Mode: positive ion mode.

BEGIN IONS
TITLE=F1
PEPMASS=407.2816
105.066 6
271.173 4
307.240 21 C23H31+
308.253 4
317.225 4 C24H29+ (loss of H10O5)
325.251 5 C23H33O+ (loss of CH6O4)
335.236 27 C24H31O+ (loss of H8O4)
336.241 6
353.248 100 C24H33O2+ (loss of 3 H2O)
354.250 25
355.255 4
371.259 33 C24H35O3+ (loss of 2 H2O)
372.264 8
389.268 15 C24H37O4+ (loss of H2O)
END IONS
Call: Likely 3-alpha-7-beta-12-keto, CC(CCC(=O)O)C1CCC2C3C(O)CC4CC(O)CCC4(C)C3CC(=O)C12C or a close isomer (C24H38O5, [M+H]+). It comes off at 907 s.
Candidates for C24H38O5 [M+H]+, with the chance of each: 3-alpha-7-beta-12-keto, CC(CCC(=O)O)C1CCC2C3C(O)CC4CC(O)CCC4(C)C3CC(=O)C12C, p=40%; 3alpha,12beta-Dihydroxy-11-oxo-5beta-cholan-24-oic Acid, CC(CCC(=O)O)C1CCC2C3CCC4CC(O)CCC4(C)C3C(=O)C(O)C12C, p=4%; 3alpha,9alpha-Dihydroxy-11-oxo-5beta-cholan-24-oic Acid, CC(CCC(=O)O)C1CCC2C3CCC4CC(O)CCC4(C)C3(O)C(=O)CC12C, p=3%; CC(CCC(=O)O)C1CCC2C3C(O)C(=O)C4CC(O)CCC4(C)C3CCC12C, p=3%; something else, p=50%

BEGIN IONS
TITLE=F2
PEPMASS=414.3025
105.061 7
107.086 11 C8H11+
282.109 5
304.193 10 C18H26NO3+
306.208 7 C18H28NO3+
319.115 5
321.255 22 C24H33+ (loss of C2H7NO3)
322.268 8
332.214 11
339.265 51 C24H35O+ (loss of C2H5NO2)
340.275 20
396.267 8
412.372 13
414.303 100 C26H40NO3+ precursor
END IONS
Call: Ion formula probably C26H40NO3+. A better scan would help confirm this. It comes off at 1009 s.
Candidates for C26H41NO4 [M+H-H2O]+, with the chance of each: CC(CCC(=O)NCC(=O)O)C1CCC2C3CC=C4CC(O)CCC4(C)C3CCC12C, p=12%; something else, p=88%

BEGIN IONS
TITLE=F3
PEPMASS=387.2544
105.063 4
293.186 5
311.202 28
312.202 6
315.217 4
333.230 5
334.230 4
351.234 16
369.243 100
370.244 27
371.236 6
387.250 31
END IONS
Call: Precursor loses H2O to 369.243, 2 H2O to 351.234. No confident formula. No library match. It comes off at 1029 s.

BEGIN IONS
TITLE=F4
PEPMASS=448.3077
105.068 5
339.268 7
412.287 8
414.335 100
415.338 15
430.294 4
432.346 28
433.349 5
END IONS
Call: Ion formula probably C26H42NO5+. A better scan would help confirm this. Some main peaks are unassigned, so the spectrum may be mixed. It comes off at 1034 s.

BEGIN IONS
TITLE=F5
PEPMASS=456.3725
105.066 5
107.083 3
323.270 4
349.286 8
367.299 13 C26H39O+ (loss of H11NO4)
368.300 4
385.309 100 C26H41O2+ (loss of H9NO3)
386.315 27
387.317 4
403.320 33 C26H43O3+ (loss of 2 H2O + NH3)
404.320 9 C25H42NO3+ (loss of CH8O2)
END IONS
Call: Likely CC(CCC(O)CCO)C1CCC2C3C(O)CC4CC(O)CCC4(C)C3CC(O)C12C or a close isomer (C26H46O5, [M+NH4]+). It comes off at 958 s.
Candidates for C26H46O5 [M+NH4]+, with the chance of each: CC(O)C(O)CCC(C)C1CCC2C3C(O)CC4CC(O)CCC4(C)C3CC(O)C12C, p=25%; CC(CCC(O)CCO)C1CCC2C3C(O)CC4CC(O)CCC4(C)C3CC(O)C12C, p=22%; CC(CC(O)CCCO)C1CCC2C3C(O)CC4CC(O)CCC4(C)C3CC(O)C12C, p=3%; something else, p=50%

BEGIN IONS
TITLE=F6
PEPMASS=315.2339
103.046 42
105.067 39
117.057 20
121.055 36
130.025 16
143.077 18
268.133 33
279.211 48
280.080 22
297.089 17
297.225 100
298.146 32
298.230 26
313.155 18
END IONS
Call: Ion formula probably C21H31O2+. Some main peaks are unassigned, so the spectrum may be mixed. It comes off at 846 s.

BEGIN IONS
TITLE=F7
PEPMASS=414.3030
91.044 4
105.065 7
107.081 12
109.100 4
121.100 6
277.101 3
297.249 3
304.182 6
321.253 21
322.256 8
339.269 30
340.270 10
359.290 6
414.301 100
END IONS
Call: Ion formula probably C26H40NO3+. A better scan would help confirm this. It comes off at 1039 s.

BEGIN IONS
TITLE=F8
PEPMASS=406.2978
105.060 6
307.239 16 C23H31+ (loss of CH9NO4)
317.223 20
335.239 100 C24H31O+ (loss of H9NO3)
336.234 17 C23H30NO+ (loss of CH10O3)
352.259 20
353.246 64 C24H33O2+ (loss of 2 H2O + NH3)
354.255 23
370.274 37 C24H36NO2+ (loss of 2 H2O)
371.260 18 C24H35O3+ (loss of H2O + NH3)
388.272 16
389.273 18 C24H37O4+ (loss of NH3)
404.167 6
406.294 21 C24H40NO4+ precursor
END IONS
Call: Likely formula C24H39NO4 ([M+H]+, ion C24H40NO4+). It comes off at 788 s.
Candidates, with the chance of each: CC(CCC(N)=O)C1CCC2C3C(=O)CC4CC(O)CCC4(C)C3CC(O)C12C as [M+H]+ (in silico), p=11%; 9(11),(5beta)-Cholenic acid-3alpha-ol-12-one, CC(CCC(=O)O)C1CCC2C3CCC4CC(O)CCC4(C)C3=CC(=O)C12C as [M+NH4]+, p=6%; 3beta-Hydroxy-19-oxochol-5-en-24-oic Acid, CC(CCC(=O)O)C1CCC2C3CC=C4CC(O)CCC4(C=O)C3CCC12C as [M+NH4]+, p=5%; something else, p=78%

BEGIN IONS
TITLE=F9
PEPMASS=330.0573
111.984 52 C4H2NOS+
116.045 74 C3H6N3O2+
129.996 36 C4H4NO2S+
141.010 16
144.045 100 C9H6NO+
145.049 14
273.034 82 C13H9N2O3S+ (loss of C2H3NO)
274.047 13
275.027 7
284.049 76 C14H10N3O2S+ (loss of CH2O2)
285.057 26
313.087 15
328.108 7
330.054 54 C15H12N3O4S+ precursor
END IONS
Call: Likely formula C15H11N3O4S ([M+H]+, ion C15H12N3O4S+). It comes off at 787 s.
Candidates for C15H11N3O4S [M+H]+, with the chance of each: Indolokine A3, O=C(O)CNC(=O)c1csc(C(=O)c2c[nH]c3ccccc23)n1, p=48%; something else, p=52%

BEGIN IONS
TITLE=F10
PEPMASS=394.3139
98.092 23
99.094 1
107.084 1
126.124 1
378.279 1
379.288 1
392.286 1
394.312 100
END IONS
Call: Ion formula C27H40NO+; adduct and structure open. It comes off at 760 s.

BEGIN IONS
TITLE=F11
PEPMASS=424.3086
105.066 5
119.082 4
143.084 5 C11H11+
145.101 4 C11H13+
271.170 12
317.226 8
335.237 33 C24H31O+ (loss of H11NO4)
336.241 7
353.249 100 C24H33O2+ (loss of H9NO3)
354.251 23
371.259 45 C24H35O3+ (loss of 2 H2O + NH3)
372.263 10
389.269 27 C24H37O4+ (loss of H2O + NH3)
390.271 6
END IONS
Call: Likely 7-Ketodeoxycholic acid, CC(CCC(=O)O)C1CCC2C3C(=O)CC4CC(O)CCC4(C)C3CC(O)C12C or a close isomer (C24H38O5, [M+NH4]+). Class: Steroids and steroid derivatives. It comes off at 902 s.
Candidates for C24H38O5 [M+NH4]+, with the chance of each: 7-Ketodeoxycholic acid, CC(CCC(=O)O)C1CCC2C3C(=O)CC4CC(O)CCC4(C)C3CC(O)C12C, p=47%; something else, p=53%

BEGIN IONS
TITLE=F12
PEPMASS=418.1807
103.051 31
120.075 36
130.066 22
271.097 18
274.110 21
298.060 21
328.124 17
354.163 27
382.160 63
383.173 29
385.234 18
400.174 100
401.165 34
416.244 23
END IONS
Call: Precursor loses 2 H2O to 382.160, CH2O2 + H2O to 354.163. Ranked ion formulas (unconfirmed): C17H28N3O9+ (score 0.19, explains 77%). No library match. It comes off at 887 s.

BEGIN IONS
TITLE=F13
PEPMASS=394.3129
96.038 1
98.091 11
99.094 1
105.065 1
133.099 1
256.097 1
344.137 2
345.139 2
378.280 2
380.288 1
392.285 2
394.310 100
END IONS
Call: Ion formula C27H40NO+; adduct and structure open. A better scan would help confirm this. It comes off at 918 s.

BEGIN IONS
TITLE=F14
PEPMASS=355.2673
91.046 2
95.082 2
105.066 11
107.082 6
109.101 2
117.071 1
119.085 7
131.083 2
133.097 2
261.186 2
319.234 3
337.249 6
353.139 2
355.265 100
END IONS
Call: Ion formula probably C24H35O2+. The call may need more than this one scan. It comes off at 814 s.

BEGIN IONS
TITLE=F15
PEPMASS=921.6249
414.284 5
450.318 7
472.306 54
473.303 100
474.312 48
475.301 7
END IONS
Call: Ion formula probably C52H86N2NaO10+. It comes off at 1039 s.

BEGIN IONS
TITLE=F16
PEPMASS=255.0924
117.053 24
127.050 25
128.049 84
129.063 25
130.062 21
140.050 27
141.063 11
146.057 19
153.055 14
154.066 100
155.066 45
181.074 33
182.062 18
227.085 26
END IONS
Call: Reads as calcium adduct ion (CaC9H17N3O3+). It comes off at 858 s.

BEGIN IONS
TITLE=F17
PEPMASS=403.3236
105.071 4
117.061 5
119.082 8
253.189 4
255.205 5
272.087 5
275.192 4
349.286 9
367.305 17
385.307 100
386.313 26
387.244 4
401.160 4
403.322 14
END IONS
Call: Precursor loses 2 H2O to 367.305. Ranked ion formulas (unconfirmed): C26H43O3+ (score 0.12, explains 28%). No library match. It comes off at 959 s.

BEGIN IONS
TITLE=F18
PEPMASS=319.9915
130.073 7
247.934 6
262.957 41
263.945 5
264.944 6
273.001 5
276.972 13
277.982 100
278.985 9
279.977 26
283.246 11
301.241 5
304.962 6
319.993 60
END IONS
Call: Reads as inorganic or metal-containing ion. It comes off at 1006 s.

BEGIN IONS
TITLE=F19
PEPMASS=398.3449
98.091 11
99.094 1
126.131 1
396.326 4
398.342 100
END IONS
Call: Ion formula C27H44NO+; adduct and structure open. A better scan would help confirm this. It comes off at 844 s.

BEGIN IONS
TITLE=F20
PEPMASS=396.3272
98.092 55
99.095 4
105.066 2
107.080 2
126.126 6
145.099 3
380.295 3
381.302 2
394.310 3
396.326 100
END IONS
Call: Ion formula C27H42NO+; adduct and structure open. A better scan would help confirm this. It comes off at 781 s.

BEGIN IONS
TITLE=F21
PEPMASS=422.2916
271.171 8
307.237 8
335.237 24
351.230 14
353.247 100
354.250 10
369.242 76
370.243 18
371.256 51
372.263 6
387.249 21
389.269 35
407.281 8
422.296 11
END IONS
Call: Likely formula C24H36O5 ([M+NH4]+, ion C24H40NO5+). It comes off at 913 s.

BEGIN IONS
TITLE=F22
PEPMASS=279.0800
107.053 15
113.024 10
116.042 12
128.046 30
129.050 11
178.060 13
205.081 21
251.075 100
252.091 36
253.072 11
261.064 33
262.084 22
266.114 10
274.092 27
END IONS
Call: Ion formula probably C16H11N2O3+. A better scan would help confirm this. It comes off at 896 s.

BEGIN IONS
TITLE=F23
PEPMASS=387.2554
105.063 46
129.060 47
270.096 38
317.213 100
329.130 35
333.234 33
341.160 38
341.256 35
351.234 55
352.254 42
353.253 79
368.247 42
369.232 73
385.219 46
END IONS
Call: Ion formula probably C24H35O4+. A better scan would help confirm this. Some main peaks are unassigned, so the spectrum may be mixed. It comes off at 843 s.

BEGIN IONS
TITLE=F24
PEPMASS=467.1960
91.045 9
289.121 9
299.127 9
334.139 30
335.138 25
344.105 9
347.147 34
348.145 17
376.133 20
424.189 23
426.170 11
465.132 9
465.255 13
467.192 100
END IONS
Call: Precursor loses HNCO to 424.189, C3H9NO2 to 376.133. No confident formula. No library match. It comes off at 796 s.

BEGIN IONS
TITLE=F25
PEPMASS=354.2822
91.050 7
95.083 5
100.076 4 C5H10NO+
105.067 10
107.086 7 C8H11+
131.085 4 C10H11+
279.161 4
291.196 3
295.224 6
319.241 34 C24H31+ (loss of H2O + NH3)
320.237 10 C23H30N+ (loss of CH6O)
337.253 63 C24H33O+ (loss of NH3)
338.256 17
354.278 100 C24H36NO+ precursor
END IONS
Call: Ion formula probably C24H36NO+. Another ion of the same compound would help confirm this. It comes off at 867 s.

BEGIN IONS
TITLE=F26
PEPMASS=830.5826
271.168 9 C18H23O2+
335.236 19 C24H31O+
336.240 12 C16H34NO6+
353.248 63 C24H33O2+
354.252 37 C16H36NO7+
371.258 24 C24H35O3+
372.262 14
389.270 38 C24H37O4+
390.271 23
424.306 100 C24H42NO5+
425.309 68
426.312 13
813.552 9 C48H77O10+ (loss of NH3)
814.557 15
END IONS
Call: Ion formula probably C48H80NO10+. Another ion of the same compound would help confirm this. It comes off at 901 s.

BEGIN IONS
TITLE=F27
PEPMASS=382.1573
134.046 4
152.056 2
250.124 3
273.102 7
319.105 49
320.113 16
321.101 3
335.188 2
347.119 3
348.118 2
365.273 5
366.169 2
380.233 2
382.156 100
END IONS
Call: Ion formula C16H24N5O4S+; adduct and structure open. A better scan would help confirm this. It comes off at 826 s.

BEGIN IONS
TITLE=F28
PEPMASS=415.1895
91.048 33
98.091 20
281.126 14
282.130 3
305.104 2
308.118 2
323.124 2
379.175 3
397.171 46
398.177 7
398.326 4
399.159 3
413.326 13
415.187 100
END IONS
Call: Ion formula probably C22H27N2O6+. It comes off at 734 s.

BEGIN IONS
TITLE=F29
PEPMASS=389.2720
105.068 14
107.083 5
119.082 8
133.098 6
271.168 11 C18H23O2+
311.201 6 C21H27O2+ (loss of C3H10O2)
317.226 14 C24H29+ (loss of H8O4)
335.237 60 C24H31O+ (loss of 3 H2O)
336.240 14
353.248 100 C24H33O2+ (loss of 2 H2O)
354.249 26
371.257 41 C24H35O3+ (loss of H2O)
372.261 11
389.268 16 C24H37O4+ precursor
END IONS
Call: Tentatively 7-Ketodeoxycholic acid, CC(CCC(=O)O)C1CCC2C3C(=O)CC4CC(O)CCC4(C)C3CC(O)C12C (C24H38O5, [M+H-H2O]+). It comes off at 901 s.
Candidates, with the chance of each: 7-Ketodeoxycholic acid, CC(CCC(=O)O)C1CCC2C3C(=O)CC4CC(O)CCC4(C)C3CC(O)C12C as [M+H-H2O]+, p=68%; CC(CCC(=O)O)C1CCC2C3=CCC4CC(O)CCC4(C)C3=CC(O)C21C as [M+H]+, p=4%; something else, p=28%

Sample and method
Listed for the study as a whole: Salinispora, Pseudomonas stutzeri, Pseudomonas plecoglossicida, Bacillus velezensis
MS platform: micrOTOF-Q II
Preparation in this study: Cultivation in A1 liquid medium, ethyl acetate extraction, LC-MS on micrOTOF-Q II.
Extract: ethyl acetate
Material: culture extract
Medium: A1 liquid medium
Study: Dataset Creation from GNPS Molcular Networking - LOTE03
Tags: Marine, Bacteria
MassIVE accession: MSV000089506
